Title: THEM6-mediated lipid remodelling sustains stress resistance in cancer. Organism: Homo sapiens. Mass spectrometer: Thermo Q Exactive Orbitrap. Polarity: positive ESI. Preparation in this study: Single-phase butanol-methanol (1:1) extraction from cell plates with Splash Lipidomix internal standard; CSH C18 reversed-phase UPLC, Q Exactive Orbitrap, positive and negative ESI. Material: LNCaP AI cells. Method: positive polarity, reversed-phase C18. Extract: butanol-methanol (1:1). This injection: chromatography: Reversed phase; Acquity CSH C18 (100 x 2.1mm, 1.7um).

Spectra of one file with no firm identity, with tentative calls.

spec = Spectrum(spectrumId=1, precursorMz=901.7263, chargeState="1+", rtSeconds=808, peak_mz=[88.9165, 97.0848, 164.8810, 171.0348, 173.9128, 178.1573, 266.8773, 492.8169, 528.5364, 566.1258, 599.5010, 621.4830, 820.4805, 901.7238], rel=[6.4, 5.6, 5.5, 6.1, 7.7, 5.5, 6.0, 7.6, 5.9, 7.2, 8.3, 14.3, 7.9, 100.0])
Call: Best ion formula, uncertain: C57H98NaO6+.

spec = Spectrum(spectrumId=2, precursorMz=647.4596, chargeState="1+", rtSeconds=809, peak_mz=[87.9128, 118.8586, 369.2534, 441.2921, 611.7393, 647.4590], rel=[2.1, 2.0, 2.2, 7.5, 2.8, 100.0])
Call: [M+H]+ of C42H63O3P; best candidate, uncertain: Irgafos 168, CC(C)(C)c1ccc(OP(Oc2ccc(C(C)(C)C)cc2C(C)(C)C)Oc2ccc(C(C)(C)C)cc2C(C)(C)C)c(C(C)(C)C)c1.

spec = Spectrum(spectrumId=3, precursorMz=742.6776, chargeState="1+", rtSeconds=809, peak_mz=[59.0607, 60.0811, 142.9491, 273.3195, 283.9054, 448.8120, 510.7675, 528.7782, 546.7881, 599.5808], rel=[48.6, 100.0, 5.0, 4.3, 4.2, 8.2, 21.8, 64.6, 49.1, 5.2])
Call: By mass alone: 60.0811 C3H10N+, 59.0607 C2H7N2+. No formula scored well. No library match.

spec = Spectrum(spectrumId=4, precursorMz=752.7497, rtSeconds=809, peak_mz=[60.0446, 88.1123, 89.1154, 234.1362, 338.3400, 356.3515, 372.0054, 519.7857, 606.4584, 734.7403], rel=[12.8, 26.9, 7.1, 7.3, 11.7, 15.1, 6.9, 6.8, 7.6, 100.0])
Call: Tentatively the lipid Cer 48:0;O3 (C48H97NO4, [M+H]+). (p = 0.67).
Peak formulas, by exact mass: m/z 734.7403 C48H96NO3+ (H2O lost); m/z 356.3515 C22H46NO2+; m/z 88.1123 C5H14N+; m/z 60.0446 C2H6NO+

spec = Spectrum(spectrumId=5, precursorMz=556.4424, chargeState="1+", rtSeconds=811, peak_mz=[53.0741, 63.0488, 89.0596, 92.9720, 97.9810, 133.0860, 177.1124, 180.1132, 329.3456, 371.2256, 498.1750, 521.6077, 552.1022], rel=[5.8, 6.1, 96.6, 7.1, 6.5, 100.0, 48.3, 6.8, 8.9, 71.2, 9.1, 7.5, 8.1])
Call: Best ion formula, uncertain: C28H62NO9+. The call may need more than this one scan. (p = 0.80).
Peak formulas, by exact mass: m/z 177.1124 C8H17O4+; m/z 133.0860 C6H13O3+; m/z 89.0596 C4H9O2+
Candidates for C28H58O9 [M+NH4]+, with the chance of each: Octaethylene glycol monododecyl ether, CCCCCCCCCCCCOCCOCCOCCOCCOCCOCCOCCOCCO: 52%; other: 48%

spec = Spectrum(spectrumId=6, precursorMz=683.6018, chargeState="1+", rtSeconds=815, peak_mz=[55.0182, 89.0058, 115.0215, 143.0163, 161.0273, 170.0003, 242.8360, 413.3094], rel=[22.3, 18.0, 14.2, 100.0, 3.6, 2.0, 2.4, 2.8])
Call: By mass alone: 55.0182 C3H3O+. Ranked ion formulas (unconfirmed): C42H83O4S+ 0.13. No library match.

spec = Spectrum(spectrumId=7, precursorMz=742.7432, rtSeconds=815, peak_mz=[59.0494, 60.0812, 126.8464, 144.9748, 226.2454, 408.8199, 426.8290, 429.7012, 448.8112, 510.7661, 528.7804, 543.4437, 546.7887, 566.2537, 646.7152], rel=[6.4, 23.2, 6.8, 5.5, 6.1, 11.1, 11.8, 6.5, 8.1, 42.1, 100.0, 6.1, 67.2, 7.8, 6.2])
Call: By mass alone: 60.0812 C3H10N+, 59.0494 C3H7O+. No formula scored well. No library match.

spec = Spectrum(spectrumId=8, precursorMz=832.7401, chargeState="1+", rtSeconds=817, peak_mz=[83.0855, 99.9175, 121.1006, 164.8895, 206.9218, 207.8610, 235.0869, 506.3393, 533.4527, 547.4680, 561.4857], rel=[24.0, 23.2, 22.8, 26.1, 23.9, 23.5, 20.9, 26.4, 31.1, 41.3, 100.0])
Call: Ion formula C52H98NO6+; adduct and structure open.

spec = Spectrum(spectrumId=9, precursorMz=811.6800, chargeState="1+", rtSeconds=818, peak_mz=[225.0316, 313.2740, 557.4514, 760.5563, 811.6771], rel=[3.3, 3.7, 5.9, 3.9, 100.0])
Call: Ion formula C50H92NaO6+; adduct and structure open. This ion alone may not settle the call.

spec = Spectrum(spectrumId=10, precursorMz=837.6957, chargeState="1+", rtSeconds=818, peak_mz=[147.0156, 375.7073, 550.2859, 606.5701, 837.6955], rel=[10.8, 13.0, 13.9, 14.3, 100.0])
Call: Ion formula C52H94NaO6+; adduct and structure open. This ion alone may not settle the call.

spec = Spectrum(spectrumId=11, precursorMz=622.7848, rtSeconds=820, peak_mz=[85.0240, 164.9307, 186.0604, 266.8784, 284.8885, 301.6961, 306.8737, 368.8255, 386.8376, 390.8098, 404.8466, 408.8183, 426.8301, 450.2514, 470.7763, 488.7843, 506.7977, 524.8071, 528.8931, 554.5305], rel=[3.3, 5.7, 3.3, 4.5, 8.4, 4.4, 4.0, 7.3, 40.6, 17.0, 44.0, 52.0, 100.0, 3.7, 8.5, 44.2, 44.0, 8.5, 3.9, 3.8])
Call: Reads as inorganic or metal-containing ion. (p = 0.80)

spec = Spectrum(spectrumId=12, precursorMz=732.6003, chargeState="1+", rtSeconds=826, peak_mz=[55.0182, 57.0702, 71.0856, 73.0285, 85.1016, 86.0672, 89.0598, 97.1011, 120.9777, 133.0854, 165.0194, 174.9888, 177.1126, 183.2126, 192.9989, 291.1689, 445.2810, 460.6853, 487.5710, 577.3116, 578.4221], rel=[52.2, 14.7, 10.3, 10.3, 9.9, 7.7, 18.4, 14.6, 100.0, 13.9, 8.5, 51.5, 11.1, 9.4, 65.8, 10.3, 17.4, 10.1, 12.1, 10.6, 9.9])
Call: Best ion formula, uncertain: C42H86NO4S2+. (p = 0.53).
Peak formulas, by exact mass: m/z 192.9989 C6H9O3S2+; m/z 174.9888 C6H7O2S2+; m/z 120.9777 C3H5OS2+; m/z 97.1011 C7H13+; m/z 85.1016 C6H13+; m/z 73.0285 C3H5O2+; m/z 71.0856 C5H11+; m/z 57.0702 C4H9+; m/z 55.0182 C3H3O+
Candidates for C42H82O4S2 [M+NH4]+, with the chance of each: CCCCCCCCCCCCCCCCCCOC(=O)CCSSCCC(=O)OCCCCCCCCCCCCCCCCCC: 24%; CCCCCCCCC(CCCCCCCC)COC(=O)CCSSCCC(=O)OCC(CCCCCCCC)CCCCCCCC: 11%; CC(C)CCCCCCCCCCCCCCCOC(=O)CCSSCCC(=O)OCCCCCCCCCCCCCCCC(C)C (in silico): 3%; other: 62%

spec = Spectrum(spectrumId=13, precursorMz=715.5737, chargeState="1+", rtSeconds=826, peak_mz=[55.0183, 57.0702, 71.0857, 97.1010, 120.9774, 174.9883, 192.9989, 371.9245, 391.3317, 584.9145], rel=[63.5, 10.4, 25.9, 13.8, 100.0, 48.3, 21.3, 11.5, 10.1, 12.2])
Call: By mass alone: 97.1010 C7H13+, 71.0857 C5H11+, 57.0702 C4H9+, 55.0183 C3H3O+. No formula scored well. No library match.

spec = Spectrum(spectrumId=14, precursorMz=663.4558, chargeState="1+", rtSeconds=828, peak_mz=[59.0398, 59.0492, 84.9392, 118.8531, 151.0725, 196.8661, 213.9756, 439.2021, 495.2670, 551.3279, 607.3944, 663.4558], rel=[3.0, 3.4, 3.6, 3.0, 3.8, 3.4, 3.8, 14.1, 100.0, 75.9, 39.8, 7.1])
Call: [M+H]+ of C42H63O4P, probably Tris(2,4-di-tert-butylphenyl)phosphate, CC(C)(C)c1ccc(OP(=O)(Oc2ccc(C(C)(C)C)cc2C(C)(C)C)Oc2ccc(C(C)(C)C)cc2C(C)(C)C)c(C(C)(C)C)c1. Class: Organic phosphoric acids and derivatives. (p = 0.80).
Peak formulas, by exact mass: m/z 663.4558 C42H64O4P+ (precursor); m/z 551.3279 C34H48O4P+ (C8H16 lost); m/z 495.2670 C30H40O4P+ (C12H24 lost)
Candidates for C42H63O4P [M+H]+, with the chance of each: Tris(2,4-di-tert-butylphenyl)phosphate, CC(C)(C)c1ccc(OP(=O)(Oc2ccc(C(C)(C)C)cc2C(C)(C)C)Oc2ccc(C(C)(C)C)cc2C(C)(C)C)c(C(C)(C)C)c1: 80%; tris(3,5-ditert-butylphenyl) phosphate, CC(C)(C)c1cc(OP(=O)(Oc2cc(C(C)(C)C)cc(C(C)(C)C)c2)Oc2cc(C(C)(C)C)cc(C(C)(C)C)c2)cc(C(C)(C)C)c1: 4%; other: 16%

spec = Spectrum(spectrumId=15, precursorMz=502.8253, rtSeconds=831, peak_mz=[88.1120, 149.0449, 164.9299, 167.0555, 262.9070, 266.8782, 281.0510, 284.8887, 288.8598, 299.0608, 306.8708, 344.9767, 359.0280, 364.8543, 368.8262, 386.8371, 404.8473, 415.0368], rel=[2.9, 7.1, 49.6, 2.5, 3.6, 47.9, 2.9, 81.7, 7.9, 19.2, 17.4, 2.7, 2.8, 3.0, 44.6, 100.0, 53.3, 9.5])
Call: Reads as inorganic or metal-containing ion. (p = 0.80)
